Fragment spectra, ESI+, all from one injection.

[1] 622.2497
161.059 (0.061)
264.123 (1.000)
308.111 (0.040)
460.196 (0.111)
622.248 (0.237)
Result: Ion formula probably C30H40NO13+. (p = 0.68). Retention time: 117 s.
Peaks: 161.059 = C10H9O2+ | 264.123 = C14H18NO4+ | 460.196 = C24H30NO8+ | 622.248 = C30H40NO13+ precursor

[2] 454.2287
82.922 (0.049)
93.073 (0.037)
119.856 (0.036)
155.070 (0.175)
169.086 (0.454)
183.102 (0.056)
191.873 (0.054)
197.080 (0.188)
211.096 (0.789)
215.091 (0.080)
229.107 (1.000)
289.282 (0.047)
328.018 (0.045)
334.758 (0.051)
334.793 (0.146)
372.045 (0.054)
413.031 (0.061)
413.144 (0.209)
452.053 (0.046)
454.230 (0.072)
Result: C19H36NO11+; most likely C19H32O11 as [M+NH4]+. No structure assigned. (p = 0.81). Retention time: 121 s.
Peaks: 155.070 = C8H11O3+ | 169.086 = C9H13O3+ | 183.102 = C10H15O3+ | 197.080 = C10H13O4+ | 211.096 = C11H15O4+ | 215.091 = C10H15O5+ | 229.107 = C11H17O5+ | 454.230 = C19H36NO11+ precursor

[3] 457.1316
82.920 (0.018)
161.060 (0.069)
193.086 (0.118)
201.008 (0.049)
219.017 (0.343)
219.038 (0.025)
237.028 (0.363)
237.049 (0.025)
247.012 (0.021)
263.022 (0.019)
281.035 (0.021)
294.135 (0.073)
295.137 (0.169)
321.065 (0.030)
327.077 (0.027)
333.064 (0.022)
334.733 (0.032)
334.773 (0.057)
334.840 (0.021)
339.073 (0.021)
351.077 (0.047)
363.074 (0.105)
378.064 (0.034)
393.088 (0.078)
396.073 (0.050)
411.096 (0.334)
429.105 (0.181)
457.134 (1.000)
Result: Ion formula probably C18H26NaO12+. A better scan would help confirm this. Retention time: 143 s.

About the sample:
Species: Fraxinus pennsylvanica
Instrument: Orbitrap Fusion
Material: stem
Setting: botanical garden, adult live plants
Data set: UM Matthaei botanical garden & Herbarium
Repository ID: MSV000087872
